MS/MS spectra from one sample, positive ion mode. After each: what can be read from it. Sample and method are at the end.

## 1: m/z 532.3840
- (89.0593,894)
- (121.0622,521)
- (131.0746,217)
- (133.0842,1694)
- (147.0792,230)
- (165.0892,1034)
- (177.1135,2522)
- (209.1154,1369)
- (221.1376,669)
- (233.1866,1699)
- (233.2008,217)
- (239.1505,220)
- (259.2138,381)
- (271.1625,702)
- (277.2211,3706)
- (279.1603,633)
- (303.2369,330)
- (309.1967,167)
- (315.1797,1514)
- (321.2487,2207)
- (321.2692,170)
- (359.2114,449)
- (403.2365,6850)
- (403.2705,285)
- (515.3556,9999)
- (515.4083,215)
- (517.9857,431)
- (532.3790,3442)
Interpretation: Tentative composition C28H54NO8+. Another ion of the same compound would help confirm this. Observed at 21.6 min.

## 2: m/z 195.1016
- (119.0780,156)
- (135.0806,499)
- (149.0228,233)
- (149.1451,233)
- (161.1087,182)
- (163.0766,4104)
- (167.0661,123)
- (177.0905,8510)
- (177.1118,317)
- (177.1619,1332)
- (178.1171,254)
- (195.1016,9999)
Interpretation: Tentative composition C11H15O3+. Observed at 21.5 min.
Peak formulas, by exact mass: 195.1016: precursor; 177.0905: C11H13O2+ loss of H2O; 163.0766: C10H11O2+ loss of CH4O; 135.0806: C9H11O+ loss of C2H4O2

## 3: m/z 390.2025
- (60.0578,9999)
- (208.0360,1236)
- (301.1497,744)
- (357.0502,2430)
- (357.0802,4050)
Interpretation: Tentative composition C20H28N3O5+. Observed at 21.5 min.
Peak formulas, by exact mass: 208.0360: C8H6N3O4+

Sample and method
Mass spectrometer: TripleTOF 5600
Treatment: 5.13 M NaCl
Method: TripleTOF 5600+ positive, Phenyl-Hexyl nanoLC
Material: culture medium
Run type: medium control
Data set: Untargeted Metabolomics of cell-free extracts from Aspergillus sydowii grown under low- and high-salt conditions
Keywords: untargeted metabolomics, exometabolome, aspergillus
